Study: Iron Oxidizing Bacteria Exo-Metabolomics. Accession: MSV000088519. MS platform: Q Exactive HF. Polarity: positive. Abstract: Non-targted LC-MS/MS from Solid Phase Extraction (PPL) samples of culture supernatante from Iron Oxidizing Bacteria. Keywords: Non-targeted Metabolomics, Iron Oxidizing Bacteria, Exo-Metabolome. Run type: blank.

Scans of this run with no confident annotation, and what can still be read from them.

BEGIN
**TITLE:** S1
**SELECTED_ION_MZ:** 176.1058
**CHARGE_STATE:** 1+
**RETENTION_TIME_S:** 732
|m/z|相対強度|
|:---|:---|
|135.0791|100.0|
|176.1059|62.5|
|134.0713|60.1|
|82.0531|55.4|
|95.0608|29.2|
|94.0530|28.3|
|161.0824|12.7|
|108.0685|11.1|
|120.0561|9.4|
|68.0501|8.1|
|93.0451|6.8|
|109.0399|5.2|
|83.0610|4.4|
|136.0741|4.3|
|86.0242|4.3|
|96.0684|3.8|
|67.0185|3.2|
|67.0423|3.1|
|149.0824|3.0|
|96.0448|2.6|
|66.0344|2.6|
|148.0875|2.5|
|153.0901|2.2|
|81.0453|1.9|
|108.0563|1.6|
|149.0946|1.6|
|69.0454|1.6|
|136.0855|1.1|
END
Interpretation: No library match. Formula: undetermined. Fragments with one fitting formula: 161.0824 C8H9N4+, 134.0713 C7H8N3+, 120.0561 C6H6N3+, 68.0501 C4H6N+.

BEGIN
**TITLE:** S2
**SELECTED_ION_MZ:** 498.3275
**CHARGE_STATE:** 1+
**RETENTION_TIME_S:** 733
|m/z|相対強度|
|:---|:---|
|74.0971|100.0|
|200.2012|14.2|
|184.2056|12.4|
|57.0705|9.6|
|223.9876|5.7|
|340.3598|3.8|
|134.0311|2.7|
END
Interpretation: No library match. Candidate ion formulas, none certain: C23H48NO10+ (64% of fragment height). Under C23H48NO10+: assigned ions: 200.2012 C12H26NO+, 57.0705 C4H9+.

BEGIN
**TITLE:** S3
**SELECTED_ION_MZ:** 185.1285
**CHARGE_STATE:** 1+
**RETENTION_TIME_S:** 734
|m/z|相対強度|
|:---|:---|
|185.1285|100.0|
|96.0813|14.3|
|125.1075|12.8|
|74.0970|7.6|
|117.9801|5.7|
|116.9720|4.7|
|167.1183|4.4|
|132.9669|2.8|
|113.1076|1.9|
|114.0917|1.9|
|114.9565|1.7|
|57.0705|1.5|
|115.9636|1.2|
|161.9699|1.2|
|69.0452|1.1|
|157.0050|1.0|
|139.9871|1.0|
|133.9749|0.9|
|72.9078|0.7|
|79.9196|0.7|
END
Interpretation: Ion C9H17N2O2+, likely [M+H]+ of C9H16N2O2; structure open.
Candidates for C9H16N2O2 [M+H]+, with the chance of each: 0.49 3-(3,4,5,6-tetrahydro-2H-azepin-7-ylamino)propanoic acid, O=C(O)CCNC1=NCCCCC1 | 0.51 not listed
Annotated peaks: 185.1285 C9H17N2O2+ (precursor) | 167.1183 C9H15N2O+ loss of H2O | 125.1075 C7H13N2+ loss of C2H4O2 | 114.0917 C6H12NO+ loss of C3H5NO | 113.1076 C6H13N2+ loss of C3H4O2 | 96.0813 C6H10N+ loss of C3H7NO2 | 74.0970 C4H12N+ | 69.0452 C3H5N2+ | 57.0705 C4H9+

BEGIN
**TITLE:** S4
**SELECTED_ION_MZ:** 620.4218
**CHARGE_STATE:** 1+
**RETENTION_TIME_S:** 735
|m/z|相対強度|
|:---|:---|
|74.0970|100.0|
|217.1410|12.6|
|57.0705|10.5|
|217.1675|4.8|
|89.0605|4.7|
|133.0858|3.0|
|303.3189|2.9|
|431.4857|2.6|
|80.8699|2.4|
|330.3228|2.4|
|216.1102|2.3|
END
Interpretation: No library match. Formula: undetermined. Fragments with one fitting formula: 74.0970 C4H12N+, 57.0705 C4H9+.

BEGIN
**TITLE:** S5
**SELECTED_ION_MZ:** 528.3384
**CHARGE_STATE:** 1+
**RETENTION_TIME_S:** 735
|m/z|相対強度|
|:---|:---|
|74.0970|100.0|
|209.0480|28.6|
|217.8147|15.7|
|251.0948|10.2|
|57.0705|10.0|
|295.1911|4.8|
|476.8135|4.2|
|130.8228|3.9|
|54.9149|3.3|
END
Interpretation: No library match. Candidate ion formulas, none certain: C24H50NO11+ (64% of fragment height). Fragments with one fitting formula: 74.0970 C4H12N+, 57.0705 C4H9+.

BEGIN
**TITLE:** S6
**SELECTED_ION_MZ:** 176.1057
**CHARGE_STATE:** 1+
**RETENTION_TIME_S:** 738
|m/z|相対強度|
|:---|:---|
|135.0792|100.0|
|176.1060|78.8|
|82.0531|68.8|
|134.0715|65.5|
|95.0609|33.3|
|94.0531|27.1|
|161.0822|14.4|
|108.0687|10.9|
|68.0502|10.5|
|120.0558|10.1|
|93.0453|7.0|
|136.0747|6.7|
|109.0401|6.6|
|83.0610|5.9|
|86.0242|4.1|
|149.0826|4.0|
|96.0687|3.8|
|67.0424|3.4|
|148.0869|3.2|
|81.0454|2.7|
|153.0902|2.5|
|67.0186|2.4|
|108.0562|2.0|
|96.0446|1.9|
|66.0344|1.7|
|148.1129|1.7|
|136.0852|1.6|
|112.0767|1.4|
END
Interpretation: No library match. Formula: undetermined. Fragments with one fitting formula: 134.0715 C7H8N3+, 120.0558 C6H6N3+, 68.0502 C4H6N+.

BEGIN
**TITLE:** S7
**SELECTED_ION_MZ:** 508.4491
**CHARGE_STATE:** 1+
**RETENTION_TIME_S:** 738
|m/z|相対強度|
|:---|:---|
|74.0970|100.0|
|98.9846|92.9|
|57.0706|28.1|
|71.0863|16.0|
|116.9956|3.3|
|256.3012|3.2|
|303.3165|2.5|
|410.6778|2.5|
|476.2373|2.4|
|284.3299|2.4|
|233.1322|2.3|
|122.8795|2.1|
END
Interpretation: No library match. Formula: undetermined. Fragments with one fitting formula: 74.0970 C4H12N+, 71.0863 C5H11+, 57.0706 C4H9+.

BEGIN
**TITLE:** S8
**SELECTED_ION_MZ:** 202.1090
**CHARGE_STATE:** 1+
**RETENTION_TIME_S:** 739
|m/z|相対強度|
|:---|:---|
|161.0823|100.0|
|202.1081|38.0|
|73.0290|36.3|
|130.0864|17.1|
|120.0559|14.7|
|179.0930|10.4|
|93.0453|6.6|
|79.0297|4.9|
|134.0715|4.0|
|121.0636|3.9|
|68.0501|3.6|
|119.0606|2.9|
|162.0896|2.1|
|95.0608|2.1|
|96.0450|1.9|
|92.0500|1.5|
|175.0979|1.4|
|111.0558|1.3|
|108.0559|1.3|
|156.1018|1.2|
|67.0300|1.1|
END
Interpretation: The ion is C10H12N5+. A better scan would help confirm this.
Annotated peaks: 202.1081 C10H12N5+ (precursor) | 161.0823 C8H9N4+ loss of C2H3N | 120.0559 C6H6N3+ loss of C4H6N2 | 93.0453 C5H5N2+ | 79.0297 C4H3N2+

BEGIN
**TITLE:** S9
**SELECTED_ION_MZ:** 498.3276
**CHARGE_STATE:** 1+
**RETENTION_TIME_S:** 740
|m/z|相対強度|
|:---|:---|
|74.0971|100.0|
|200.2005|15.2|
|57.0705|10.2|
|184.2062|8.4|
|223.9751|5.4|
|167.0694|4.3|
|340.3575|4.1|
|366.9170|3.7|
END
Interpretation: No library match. Formula: undetermined. Fragments with one fitting formula: 74.0971 C4H12N+, 57.0705 C4H9+.

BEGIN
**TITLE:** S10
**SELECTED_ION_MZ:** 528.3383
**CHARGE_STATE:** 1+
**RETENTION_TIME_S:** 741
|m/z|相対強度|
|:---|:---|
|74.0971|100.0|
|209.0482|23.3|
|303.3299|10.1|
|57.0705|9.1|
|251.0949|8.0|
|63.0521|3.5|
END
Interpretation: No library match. Candidate ion formulas, none certain: C24H50NO11+ (80% of fragment height). Fragments with one fitting formula: 74.0971 C4H12N+, 57.0705 C4H9+.

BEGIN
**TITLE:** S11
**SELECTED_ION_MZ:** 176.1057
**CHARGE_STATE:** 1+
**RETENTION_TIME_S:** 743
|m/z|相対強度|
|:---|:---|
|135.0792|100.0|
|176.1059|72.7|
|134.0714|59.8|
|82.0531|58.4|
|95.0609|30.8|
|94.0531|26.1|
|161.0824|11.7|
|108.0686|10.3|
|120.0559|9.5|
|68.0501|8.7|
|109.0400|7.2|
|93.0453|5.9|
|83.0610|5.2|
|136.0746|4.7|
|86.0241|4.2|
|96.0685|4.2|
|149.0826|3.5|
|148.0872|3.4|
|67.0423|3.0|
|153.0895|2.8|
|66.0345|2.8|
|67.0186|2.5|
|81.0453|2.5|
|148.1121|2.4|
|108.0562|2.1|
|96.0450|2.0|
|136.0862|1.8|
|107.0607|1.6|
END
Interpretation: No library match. Formula: undetermined. Fragments with one fitting formula: 161.0824 C8H9N4+, 134.0714 C7H8N3+, 120.0559 C6H6N3+, 68.0501 C4H6N+.

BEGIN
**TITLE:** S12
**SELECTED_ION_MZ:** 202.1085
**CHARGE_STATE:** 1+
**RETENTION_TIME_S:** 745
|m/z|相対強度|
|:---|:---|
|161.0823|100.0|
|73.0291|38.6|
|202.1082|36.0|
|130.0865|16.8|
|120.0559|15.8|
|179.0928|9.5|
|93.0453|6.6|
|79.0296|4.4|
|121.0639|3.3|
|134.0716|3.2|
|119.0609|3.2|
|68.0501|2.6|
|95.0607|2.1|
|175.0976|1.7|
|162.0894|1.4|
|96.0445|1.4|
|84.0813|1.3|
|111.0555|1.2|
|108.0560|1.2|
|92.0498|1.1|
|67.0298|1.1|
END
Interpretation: The ion is C10H12N5+. A better scan would help confirm this.
Annotated peaks: 202.1082 C10H12N5+ (precursor) | 161.0823 C8H9N4+ loss of C2H3N | 120.0559 C6H6N3+ loss of C4H6N2 | 93.0453 C5H5N2+ | 79.0296 C4H3N2+

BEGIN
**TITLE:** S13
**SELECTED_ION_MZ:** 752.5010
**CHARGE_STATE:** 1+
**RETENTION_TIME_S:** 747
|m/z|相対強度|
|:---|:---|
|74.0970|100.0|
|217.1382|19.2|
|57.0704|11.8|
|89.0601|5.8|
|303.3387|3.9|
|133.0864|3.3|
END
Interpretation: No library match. Formula: undetermined. Fragments with one fitting formula: 89.0601 C4H9O2+, 74.0970 C4H12N+, 57.0704 C4H9+.

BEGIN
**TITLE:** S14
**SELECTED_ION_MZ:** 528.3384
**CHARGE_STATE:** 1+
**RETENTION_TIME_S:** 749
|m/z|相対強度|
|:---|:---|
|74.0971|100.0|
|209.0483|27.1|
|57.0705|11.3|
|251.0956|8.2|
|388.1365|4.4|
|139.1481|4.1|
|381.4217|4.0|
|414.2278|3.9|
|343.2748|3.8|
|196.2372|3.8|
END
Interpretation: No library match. Candidate ion formulas, none certain: C24H50NO11+ (70% of fragment height). Under C24H50NO11+: fragment formulas: 139.1481 C10H19+, 57.0705 C4H9+.

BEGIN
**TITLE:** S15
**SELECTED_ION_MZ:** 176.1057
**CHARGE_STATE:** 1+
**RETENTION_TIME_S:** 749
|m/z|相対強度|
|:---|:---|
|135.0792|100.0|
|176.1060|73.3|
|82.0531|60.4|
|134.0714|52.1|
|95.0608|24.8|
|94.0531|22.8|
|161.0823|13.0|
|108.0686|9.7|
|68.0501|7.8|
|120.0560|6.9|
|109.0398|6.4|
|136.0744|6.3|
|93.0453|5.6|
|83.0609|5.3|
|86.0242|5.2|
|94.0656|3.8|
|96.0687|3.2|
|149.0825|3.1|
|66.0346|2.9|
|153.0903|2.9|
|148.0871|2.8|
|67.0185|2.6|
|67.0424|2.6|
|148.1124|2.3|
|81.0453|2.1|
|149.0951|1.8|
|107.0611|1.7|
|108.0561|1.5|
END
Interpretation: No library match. Formula: undetermined. Fragments with one fitting formula: 161.0823 C8H9N4+, 134.0714 C7H8N3+, 120.0560 C6H6N3+, 68.0501 C4H6N+.

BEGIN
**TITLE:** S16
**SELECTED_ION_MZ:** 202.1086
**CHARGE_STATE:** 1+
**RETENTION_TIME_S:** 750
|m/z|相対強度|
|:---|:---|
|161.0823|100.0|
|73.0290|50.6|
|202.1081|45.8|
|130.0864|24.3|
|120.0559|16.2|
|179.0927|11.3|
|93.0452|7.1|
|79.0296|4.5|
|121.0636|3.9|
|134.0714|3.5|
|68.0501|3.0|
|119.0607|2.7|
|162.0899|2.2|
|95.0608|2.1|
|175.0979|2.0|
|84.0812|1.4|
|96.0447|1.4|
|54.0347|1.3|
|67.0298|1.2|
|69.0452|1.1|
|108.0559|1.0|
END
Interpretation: The ion is C10H12N5+. A better scan would help confirm this.
Annotated peaks: 202.1081 C10H12N5+ (precursor) | 161.0823 C8H9N4+ loss of C2H3N | 120.0559 C6H6N3+ loss of C4H6N2 | 93.0452 C5H5N2+ | 79.0296 C4H3N2+

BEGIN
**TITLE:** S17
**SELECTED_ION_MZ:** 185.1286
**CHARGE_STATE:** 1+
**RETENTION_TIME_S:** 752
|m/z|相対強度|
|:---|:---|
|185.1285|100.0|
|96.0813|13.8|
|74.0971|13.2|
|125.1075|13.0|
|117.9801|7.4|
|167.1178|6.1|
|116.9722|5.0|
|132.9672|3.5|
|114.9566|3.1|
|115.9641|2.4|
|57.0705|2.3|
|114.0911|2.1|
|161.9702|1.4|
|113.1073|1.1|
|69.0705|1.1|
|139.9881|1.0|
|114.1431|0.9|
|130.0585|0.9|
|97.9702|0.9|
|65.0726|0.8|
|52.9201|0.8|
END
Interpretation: Ion C9H17N2O2+, likely [M+H]+ of C9H16N2O2; structure open.
Candidates for C9H16N2O2 [M+H]+, with the chance of each: 0.49 3-(3,4,5,6-tetrahydro-2H-azepin-7-ylamino)propanoic acid, O=C(O)CCNC1=NCCCCC1 | 0.51 not listed
Annotated peaks: 185.1285 C9H17N2O2+ (precursor) | 167.1178 C9H15N2O+ loss of H2O | 125.1075 C7H13N2+ loss of C2H4O2 | 114.0911 C6H12NO+ loss of C3H5NO | 113.1073 C6H13N2+ loss of C3H4O2 | 96.0813 C6H10N+ loss of C3H7NO2 | 74.0971 C4H12N+ | 69.0705 C5H9+ | 57.0705 C4H9+

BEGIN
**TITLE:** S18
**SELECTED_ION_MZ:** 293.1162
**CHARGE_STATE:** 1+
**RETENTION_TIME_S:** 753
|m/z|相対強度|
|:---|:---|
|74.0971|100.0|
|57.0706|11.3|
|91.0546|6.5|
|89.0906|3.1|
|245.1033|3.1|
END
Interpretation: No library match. Candidate ion formulas, none certain: C14H18ClN4O+ (82% of fragment height). Fragments with one fitting formula: 91.0546 C7H7+, 74.0971 C4H12N+, 57.0706 C4H9+.

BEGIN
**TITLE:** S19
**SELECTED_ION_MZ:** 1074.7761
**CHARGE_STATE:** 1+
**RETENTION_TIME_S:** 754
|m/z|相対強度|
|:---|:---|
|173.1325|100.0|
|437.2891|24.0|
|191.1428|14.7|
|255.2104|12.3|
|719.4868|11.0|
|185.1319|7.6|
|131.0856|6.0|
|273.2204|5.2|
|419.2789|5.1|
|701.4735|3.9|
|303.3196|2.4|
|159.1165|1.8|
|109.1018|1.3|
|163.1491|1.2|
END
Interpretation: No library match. Formula: undetermined. Fragments with one fitting formula: 173.1325 C13H17+, 131.0856 C10H11+.
